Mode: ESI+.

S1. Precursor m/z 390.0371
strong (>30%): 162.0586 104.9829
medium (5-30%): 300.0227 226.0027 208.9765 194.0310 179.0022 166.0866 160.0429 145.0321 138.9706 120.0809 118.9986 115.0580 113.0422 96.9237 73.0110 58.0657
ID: Small ions: 120.0809 C8H10N+, 58.0657 C3H8N+. tR 375 s.

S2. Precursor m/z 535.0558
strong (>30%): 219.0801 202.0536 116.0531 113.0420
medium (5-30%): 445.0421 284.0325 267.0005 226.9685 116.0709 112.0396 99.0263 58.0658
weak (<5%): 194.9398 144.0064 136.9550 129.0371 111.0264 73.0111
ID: Small ions: 116.0709 C5H10NO2+, 112.0396 C5H6NO2+, 58.0658 C3H8N+. tR 390 s.

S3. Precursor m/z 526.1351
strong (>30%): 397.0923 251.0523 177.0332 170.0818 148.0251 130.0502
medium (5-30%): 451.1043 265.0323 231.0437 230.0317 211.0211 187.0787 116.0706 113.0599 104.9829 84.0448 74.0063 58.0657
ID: Neutral losses: C5H7NO3 to 397.0923. Small ions: 170.0818 C8H12NO3+, 130.0502 C5H8NO3+, 116.0706 C5H10NO2+, 113.0599 C6H9O2+, 84.0448 C4H6NO+, 58.0657 C3H8N+. tR 401 s.

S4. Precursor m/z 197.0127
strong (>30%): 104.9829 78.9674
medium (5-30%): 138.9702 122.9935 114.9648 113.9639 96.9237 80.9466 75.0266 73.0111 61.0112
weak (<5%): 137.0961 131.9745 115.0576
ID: Ion formula probably C6H13OS3+. tR 404 s.
Structure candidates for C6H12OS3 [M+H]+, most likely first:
- C=CC[S+]([O-])C(CS)CS (in silico), p=0.09
- CC=CSSSCC(C)O (in silico), p=0.03
- something else, p=0.88
Peak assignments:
- 61.0112 C2H5S+
- 73.0111 C3H5S+
- 75.0266 C3H7S+
- 78.9674 CH3S2+
- 80.9466 HOS2+
- 104.9829 C3H5S2+ loss of C3H8OS
- 115.0576 C6H11S+ loss of H2OS2
- 122.9935 C3H7OS2+ loss of C3H6S
- 138.9702 C3H7S3+ loss of C3H6O

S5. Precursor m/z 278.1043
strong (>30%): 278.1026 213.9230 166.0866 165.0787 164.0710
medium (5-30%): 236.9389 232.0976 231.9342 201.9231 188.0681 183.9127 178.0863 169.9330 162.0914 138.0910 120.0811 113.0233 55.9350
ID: Ion C14H16NO5+, likely [M+H]+ of C14H15NO5; structure open. tR 407 s.
Peak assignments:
- 113.0233 C5H5O3+
- 120.0811 C8H10N+
- 138.0910 C8H12NO+
- 162.0914 C10H12NO+
- 164.0710 C9H10NO2+
- 165.0787 C9H11NO2+•
- 166.0866 C9H12NO2+
- 178.0863 C10H12NO2+
- 232.0976 C13H14NO3+ loss of CH2O2
- 278.1026 C14H16NO5+ precursor

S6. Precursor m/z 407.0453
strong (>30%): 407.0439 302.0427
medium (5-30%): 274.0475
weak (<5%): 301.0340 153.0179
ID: Unassigned. tR 407 s.

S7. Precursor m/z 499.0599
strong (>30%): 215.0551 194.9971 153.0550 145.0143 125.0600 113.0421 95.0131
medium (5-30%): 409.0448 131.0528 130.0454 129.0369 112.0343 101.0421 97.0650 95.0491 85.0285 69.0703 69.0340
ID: Small ions: 153.0550 C8H9O3+, 125.0600 C7H9O2+, 97.0650 C6H9O+, 95.0491 C6H7O+, 95.0131 C5H3O2+, 85.0285 C4H5O2+, 69.0703 C5H9+, 69.0340 C4H5O+. tR 423 s.

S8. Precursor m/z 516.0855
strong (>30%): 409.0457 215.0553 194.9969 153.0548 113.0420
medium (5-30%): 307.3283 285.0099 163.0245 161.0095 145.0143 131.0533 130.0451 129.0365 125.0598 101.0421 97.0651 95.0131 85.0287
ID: Small ions: 153.0548 C8H9O3+, 125.0598 C7H9O2+, 97.0651 C6H9O+, 95.0131 C5H3O2+, 85.0287 C4H5O2+. tR 425 s.

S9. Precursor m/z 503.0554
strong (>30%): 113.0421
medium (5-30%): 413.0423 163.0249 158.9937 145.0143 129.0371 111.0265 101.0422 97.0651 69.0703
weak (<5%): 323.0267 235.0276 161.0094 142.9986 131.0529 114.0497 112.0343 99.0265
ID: Small ions: 97.0651 C6H9O+, 69.0703 C5H9+. tR 426 s.

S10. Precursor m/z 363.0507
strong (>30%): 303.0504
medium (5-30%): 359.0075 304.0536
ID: Candidate ion formulas, none certain: C20H11O7+ (score 0.44, explains 54%); C12H15N2O9S+ (score 0.10, explains 70%). tR 438 s.

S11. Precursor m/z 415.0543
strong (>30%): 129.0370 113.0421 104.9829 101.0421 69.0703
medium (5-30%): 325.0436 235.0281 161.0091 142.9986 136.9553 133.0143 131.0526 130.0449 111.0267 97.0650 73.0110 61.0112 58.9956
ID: Small ions: 97.0650 C6H9O+, 69.0703 C5H9+. tR 438 s.

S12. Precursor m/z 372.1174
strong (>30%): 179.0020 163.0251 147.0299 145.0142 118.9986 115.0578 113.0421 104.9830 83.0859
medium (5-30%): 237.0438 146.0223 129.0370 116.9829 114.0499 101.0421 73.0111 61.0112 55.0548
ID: Small ions: 83.0859 C6H11+, 55.0548 C4H7+. tR 474 s.

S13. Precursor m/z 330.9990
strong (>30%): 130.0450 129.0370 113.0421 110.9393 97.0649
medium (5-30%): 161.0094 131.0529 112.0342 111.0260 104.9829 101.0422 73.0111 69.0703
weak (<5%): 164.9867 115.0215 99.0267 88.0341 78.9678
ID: Small ions: 97.0649 C6H9O+, 69.0703 C5H9+. tR 479 s.

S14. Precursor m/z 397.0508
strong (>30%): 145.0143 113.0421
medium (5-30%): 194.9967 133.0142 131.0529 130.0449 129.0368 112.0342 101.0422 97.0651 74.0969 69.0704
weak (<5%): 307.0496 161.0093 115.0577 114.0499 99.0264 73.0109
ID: Small ions: 97.0651 C6H9O+, 74.0969 C4H12N+, 69.0704 C5H9+. Candidate ion formulas, none certain: C14H18N2NaO6S2+ (score 0.20, explains 100%). tR 485 s.

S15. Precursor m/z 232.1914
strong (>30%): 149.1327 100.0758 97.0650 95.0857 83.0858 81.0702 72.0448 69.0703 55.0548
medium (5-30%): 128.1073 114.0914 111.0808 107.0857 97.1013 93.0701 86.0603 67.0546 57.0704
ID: Ion C12H26NO3+, likely [M+H]+ of C12H25NO3; structure open. tR 489 s.
Peak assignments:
- 55.0548 C4H7+
- 57.0704 C4H9+
- 67.0546 C5H7+
- 69.0703 C5H9+
- 72.0448 C3H6NO+
- 81.0702 C6H9+
- 83.0858 C6H11+
- 86.0603 C4H8NO+
- 93.0701 C7H9+
- 95.0857 C7H11+
- 97.0650 C6H9O+
- 97.1013 C7H13+
- 100.0758 C5H10NO+
- 107.0857 C8H11+
- 111.0808 C7H11O+
- 114.0914 C6H12NO+
- 128.1073 C7H14NO+
- 149.1327 C11H17+ loss of CH9NO3

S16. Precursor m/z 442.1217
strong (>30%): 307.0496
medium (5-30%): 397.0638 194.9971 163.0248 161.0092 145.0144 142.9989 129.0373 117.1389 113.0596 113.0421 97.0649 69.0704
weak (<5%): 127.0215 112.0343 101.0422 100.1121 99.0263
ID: Neutral losses: C2H7N to 397.0638. Small ions: 117.1389 C6H17N2+, 113.0596 C6H9O2+, 97.0649 C6H9O+, 69.0704 C5H9+. Candidate ion formulas, none certain: C17H24N5O5S2+ (score 0.37, explains 100%). tR 502 s.

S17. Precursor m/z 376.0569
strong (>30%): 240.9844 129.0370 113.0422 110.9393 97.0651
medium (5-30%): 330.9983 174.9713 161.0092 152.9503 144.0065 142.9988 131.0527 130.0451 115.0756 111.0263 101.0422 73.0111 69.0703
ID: Neutral losses: C2H7N to 330.9983. Small ions: 115.0756 C6H11O2+, 97.0651 C6H9O+, 69.0703 C5H9+. tR 508 s.

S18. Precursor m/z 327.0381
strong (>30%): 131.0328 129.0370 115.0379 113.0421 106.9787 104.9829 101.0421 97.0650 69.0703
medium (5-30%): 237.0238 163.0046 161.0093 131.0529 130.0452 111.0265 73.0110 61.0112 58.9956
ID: Small ions: 97.0650 C6H9O+, 69.0703 C5H9+. tR 537 s.

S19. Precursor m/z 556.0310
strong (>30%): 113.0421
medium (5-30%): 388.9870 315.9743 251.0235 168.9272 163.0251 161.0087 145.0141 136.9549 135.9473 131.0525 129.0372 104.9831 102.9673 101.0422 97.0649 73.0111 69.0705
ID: Small ions: 97.0649 C6H9O+, 69.0705 C5H9+. tR 554 s.

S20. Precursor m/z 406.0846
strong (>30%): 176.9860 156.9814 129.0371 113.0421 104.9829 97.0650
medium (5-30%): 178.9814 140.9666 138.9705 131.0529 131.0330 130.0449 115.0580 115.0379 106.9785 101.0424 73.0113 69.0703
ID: Small ions: 97.0650 C6H9O+, 69.0703 C5H9+. tR 581 s.

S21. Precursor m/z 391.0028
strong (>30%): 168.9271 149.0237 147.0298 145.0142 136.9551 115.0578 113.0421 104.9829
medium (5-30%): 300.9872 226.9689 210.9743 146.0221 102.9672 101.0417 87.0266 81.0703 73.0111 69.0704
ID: Small ions: 81.0703 C6H9+, 69.0704 C5H9+. tR 583 s.

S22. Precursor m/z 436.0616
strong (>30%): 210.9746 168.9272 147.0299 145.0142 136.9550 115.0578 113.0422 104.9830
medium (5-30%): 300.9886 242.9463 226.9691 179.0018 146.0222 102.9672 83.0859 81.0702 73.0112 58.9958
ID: Small ions: 83.0859 C6H11+, 81.0702 C6H9+. Candidate ion formulas, none certain: C16H19N3NaO6S2+ (score 0.22, explains 88%). tR 584 s.

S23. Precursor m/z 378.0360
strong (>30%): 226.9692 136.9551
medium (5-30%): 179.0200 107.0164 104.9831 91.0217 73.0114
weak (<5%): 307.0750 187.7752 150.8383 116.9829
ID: Likely inorganic or metal-containing ion. tR 591 s.

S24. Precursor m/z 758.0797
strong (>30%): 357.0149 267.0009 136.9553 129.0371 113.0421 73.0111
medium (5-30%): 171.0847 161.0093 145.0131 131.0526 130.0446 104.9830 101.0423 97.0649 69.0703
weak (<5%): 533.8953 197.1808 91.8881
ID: Small ions: 97.0649 C6H9O+, 69.0703 C5H9+. tR 598 s.

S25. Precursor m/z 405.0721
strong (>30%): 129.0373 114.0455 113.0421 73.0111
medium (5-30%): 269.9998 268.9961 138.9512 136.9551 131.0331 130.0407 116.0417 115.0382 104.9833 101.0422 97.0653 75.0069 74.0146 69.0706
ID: Small ions: 97.0653 C6H9O+. tR 598 s.

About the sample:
Mass spectrometer: Q Exactive
Method: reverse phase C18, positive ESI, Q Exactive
Extract: methanol-water 1:1
Material: Onions
Dataset: Burger ingredients common human diet
